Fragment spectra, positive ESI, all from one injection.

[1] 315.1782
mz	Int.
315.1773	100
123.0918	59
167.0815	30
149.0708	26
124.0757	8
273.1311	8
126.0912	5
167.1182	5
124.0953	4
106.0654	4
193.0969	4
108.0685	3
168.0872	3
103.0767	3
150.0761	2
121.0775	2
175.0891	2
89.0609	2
Tentative composition C14H28NaO6+. This ion alone may not settle the call. It comes off at 3.0 min.

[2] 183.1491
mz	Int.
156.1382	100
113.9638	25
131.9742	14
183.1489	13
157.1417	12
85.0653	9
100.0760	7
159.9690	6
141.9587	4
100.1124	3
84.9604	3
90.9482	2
Ion C10H19N2O+, likely [M+H]+ of C10H18N2O; structure open. Confidence 0.90. It comes off at 3.0 min.
Annotated peaks: m/z 85.0653 C5H9O+; m/z 100.0760 C5H10NO+; m/z 156.1382 C9H18NO+; m/z 183.1489 precursor

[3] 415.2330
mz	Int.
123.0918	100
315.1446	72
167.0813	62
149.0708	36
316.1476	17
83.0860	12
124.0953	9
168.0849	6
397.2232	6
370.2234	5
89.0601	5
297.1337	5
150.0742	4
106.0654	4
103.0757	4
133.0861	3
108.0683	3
Tentative composition C22H31N4O4+. Confidence 0.78. It comes off at 3.1 min.
Annotated peaks: m/z 83.0860 C6H11+; m/z 123.0918 C7H11N2+; m/z 149.0708 C8H9N2O+; m/z 167.0813 C8H11N2O2+; m/z 297.1337 C16H17N4O2+; m/z 315.1446 C16H19N4O3+; m/z 397.2232 C22H29N4O3+

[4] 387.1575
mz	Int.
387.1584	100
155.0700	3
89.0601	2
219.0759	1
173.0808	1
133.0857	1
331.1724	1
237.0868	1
Fragments with one fitting formula: 89.0601 C4H9O2+. Candidate ion formulas, none certain: C17H27N2O6S+, score 0.16. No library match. It comes off at 3.1 min.

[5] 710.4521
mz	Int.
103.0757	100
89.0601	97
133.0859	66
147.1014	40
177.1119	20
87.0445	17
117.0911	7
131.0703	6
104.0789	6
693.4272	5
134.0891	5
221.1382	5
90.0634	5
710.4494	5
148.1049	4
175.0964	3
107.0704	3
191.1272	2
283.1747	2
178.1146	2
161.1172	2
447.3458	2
Tentatively COCCOCCOCCOCCOCCOCCOCCOCCOCCOCCOCCOCCOCCOCCOCCO (C31H64O16, [M+NH4]+). Likely class: Organooxygen compounds. Confidence 0.62. It comes off at 3.1 min.
Annotated peaks: m/z 87.0445 C4H7O2+; m/z 89.0601 C4H9O2+; m/z 103.0757 C5H11O2+; m/z 117.0911 C6H13O2+; m/z 131.0703 C6H11O3+; m/z 147.1014 C7H15O3+; m/z 177.1119 C8H17O4+; m/z 221.1382 C10H21O5+; m/z 693.4272 C31H65O16+; m/z 710.4494 precursor
Chance of each structure for C31H64O16 [M+NH4]+: 0.62 COCCOCCOCCOCCOCCOCCOCCOCCOCCOCCOCCOCCOCCOCCOCCO; 0.38 other

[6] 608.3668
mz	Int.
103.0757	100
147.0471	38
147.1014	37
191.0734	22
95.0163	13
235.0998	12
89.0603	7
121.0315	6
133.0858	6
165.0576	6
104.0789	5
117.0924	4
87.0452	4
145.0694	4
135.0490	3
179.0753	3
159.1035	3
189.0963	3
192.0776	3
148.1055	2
Tentative composition C26H58NO12S+. Confidence 0.85. It comes off at 3.1 min.
Annotated peaks: m/z 89.0603 C4H9O2+; m/z 95.0163 C2H7O2S+; m/z 103.0757 C5H11O2+; m/z 121.0315 C4H9O2S+; m/z 147.0471 C6H11O2S+; m/z 147.1014 C7H15O3+; m/z 191.0734 C8H15O3S+; m/z 235.0998 C10H19O4S+

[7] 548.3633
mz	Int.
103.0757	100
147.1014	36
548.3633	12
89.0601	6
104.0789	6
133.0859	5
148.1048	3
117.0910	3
Tentatively COCCOCCOCCOCCOCCOCCOCCOCCOCCOCCOCCOC (C24H50O12, [M+NH4]+). Likely class: Organooxygen compounds. Confidence 0.56. It comes off at 3.1 min.
Annotated peaks: m/z 89.0601 C4H9O2+; m/z 103.0757 C5H11O2+; m/z 147.1014 C7H15O3+; m/z 548.3633 precursor
Chance of each structure for C24H50O12 [M+NH4]+: 0.56 COCCOCCOCCOCCOCCOCCOCCOCCOCCOCCOCCOC; 0.44 other

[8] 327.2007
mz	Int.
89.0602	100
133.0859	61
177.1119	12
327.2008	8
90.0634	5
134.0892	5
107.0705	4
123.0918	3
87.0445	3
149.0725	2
Likely heptaethylene glycol, OCCOCCOCCOCCOCCOCCOCCO (C14H30O8, [M+H]+). Likely class: Organooxygen compounds. Confidence 0.83. It comes off at 3.1 min.
Annotated peaks: m/z 89.0602 C4H9O2+; m/z 107.0705 C4H11O3+; m/z 177.1119 C8H17O4+; m/z 327.2008 precursor
Chance of each structure for C14H30O8 [M+H]+: 0.83 heptaethylene glycol, OCCOCCOCCOCCOCCOCCOCCO; 0.17 other

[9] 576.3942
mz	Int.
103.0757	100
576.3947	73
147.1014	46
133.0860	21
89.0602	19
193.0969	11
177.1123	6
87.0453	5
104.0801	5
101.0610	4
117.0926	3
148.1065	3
Ion C26H58NO12+, likely [M+NH4]+ of C26H54O12; structure open. Likely class: Organooxygen compounds. Confidence 0.76. It comes off at 3.1 min.
Annotated peaks: m/z 89.0602 C4H9O2+; m/z 103.0757 C5H11O2+; m/z 147.1014 C7H15O3+; m/z 177.1123 C8H17O4+; m/z 576.3947 precursor
Chance of each structure for C26H54O12 [M+NH4]+: 0.47 COCCOCCOCCOCCOCCOCCOCCOCCOCCOCCOCCOC(C)C; 0.10 CCCOCCOCCOCCOCCOCCOCCOCCOCCOCCOCCOCCOC; 0.03 CCOCCOCCOCCOCCOCCOCCOCCOCCOCCOCCOCCOCC; 0.40 other

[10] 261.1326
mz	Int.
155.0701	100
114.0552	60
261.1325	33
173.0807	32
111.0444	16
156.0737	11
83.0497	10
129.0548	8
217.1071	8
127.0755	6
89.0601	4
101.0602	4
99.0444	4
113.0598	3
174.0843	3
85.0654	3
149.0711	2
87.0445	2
Tentatively 1,4,7,10-tetraoxacyclohexadecane-11,16-dione, O=C1CCCCC(=O)OCCOCCOCCO1 (C12H20O6, [M+H]+). Confidence 0.54. It comes off at 3.1 min.
Annotated peaks: m/z 83.0497 C5H7O+; m/z 89.0601 C4H9O2+; m/z 111.0444 C6H7O2+; m/z 127.0755 C7H11O2+; m/z 129.0548 C6H9O3+; m/z 173.0807 C8H13O4+; m/z 217.1071 C10H17O5+; m/z 261.1325 precursor
Chance of each structure for C12H20O6 [M+H]+: 0.54 1,4,7,10-tetraoxacyclohexadecane-11,16-dione, O=C1CCCCC(=O)OCCOCCOCCO1; 0.46 other

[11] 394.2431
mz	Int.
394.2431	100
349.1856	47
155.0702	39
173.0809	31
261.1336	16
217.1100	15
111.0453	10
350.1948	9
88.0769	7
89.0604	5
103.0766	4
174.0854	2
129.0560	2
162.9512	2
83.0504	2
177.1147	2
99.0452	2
Tentative composition C18H36NO8+. This scan alone may not settle the call. Confidence 0.79. It comes off at 3.1 min.
Annotated peaks: m/z 89.0604 C4H9O2+; m/z 173.0809 C8H13O4+; m/z 261.1336 C12H21O6+; m/z 349.1856 C16H29O8+; m/z 394.2431 precursor

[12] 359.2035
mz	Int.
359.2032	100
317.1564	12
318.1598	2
Ion C16H32NaO7+, likely [M+Na]+ of C16H32O7; structure open. This scan alone may not settle the call. Confidence 0.75. It comes off at 3.1 min.
Annotated peaks: m/z 317.1564 C13H26NaO7+; m/z 359.2032 precursor
Chance of each structure for C16H32O7 [M+Na]+: 0.20 C=CCOCCOCCOCCOCCOCCOCCOC; 0.80 other

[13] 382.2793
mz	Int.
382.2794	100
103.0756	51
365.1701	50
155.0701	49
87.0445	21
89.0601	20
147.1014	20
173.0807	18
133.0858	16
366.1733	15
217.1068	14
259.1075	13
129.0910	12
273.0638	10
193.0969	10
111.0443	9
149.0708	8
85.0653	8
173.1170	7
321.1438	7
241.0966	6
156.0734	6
Fragments with one fitting formula: 111.0443 C6H7O2+, 103.0756 C5H11O2+, 89.0601 C4H9O2+, 87.0445 C4H7O2+, 85.0653 C5H9O+. No formula scored well. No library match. It comes off at 3.1 min.

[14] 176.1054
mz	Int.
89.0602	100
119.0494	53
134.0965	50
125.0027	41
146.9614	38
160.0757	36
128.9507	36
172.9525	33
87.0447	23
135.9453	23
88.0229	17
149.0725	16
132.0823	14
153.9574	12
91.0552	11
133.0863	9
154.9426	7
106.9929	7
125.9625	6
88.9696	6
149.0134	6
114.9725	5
Fragments with one fitting formula: 134.0965 C9H12N+, 89.0602 C4H9O2+, 87.0447 C4H7O2+. No formula scored well. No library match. It comes off at 3.1 min.

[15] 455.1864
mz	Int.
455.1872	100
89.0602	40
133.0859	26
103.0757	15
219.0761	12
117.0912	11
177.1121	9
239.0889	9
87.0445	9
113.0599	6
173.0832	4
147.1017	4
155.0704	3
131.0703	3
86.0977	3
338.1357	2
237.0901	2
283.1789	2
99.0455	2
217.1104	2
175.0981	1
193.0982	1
Tentatively 1,4,7,14,17,20-hexaoxacyclohexacosane-8,13,21,26-tetrone, O=C1CCCCC(=O)OCCOCCOC(=O)CCCCC(=O)OCCOCCO1 (C20H32O10, [M+Na]+). Likely class: Carboxylic acids and derivatives. This ion alone may not settle the call. Confidence 0.55. It comes off at 3.2 min.
Annotated peaks: m/z 87.0445 C4H7O2+; m/z 89.0602 C4H9O2+; m/z 103.0757 C5H11O2+; m/z 113.0599 C6H9O2+; m/z 117.0912 C6H13O2+; m/z 131.0703 C6H11O3+; m/z 147.1017 C7H15O3+; m/z 177.1121 C8H17O4+; m/z 239.0889 C10H16NaO5+; m/z 455.1872 precursor

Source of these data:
Source: Homo sapiens
MS platform: Q Exactive
Preparation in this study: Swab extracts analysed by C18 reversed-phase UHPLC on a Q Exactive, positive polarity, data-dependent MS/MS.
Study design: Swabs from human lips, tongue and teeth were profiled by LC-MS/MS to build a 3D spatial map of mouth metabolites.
Material: mouth swab
Method: C18 RP-UHPLC, Q Exactive, positive mode
Data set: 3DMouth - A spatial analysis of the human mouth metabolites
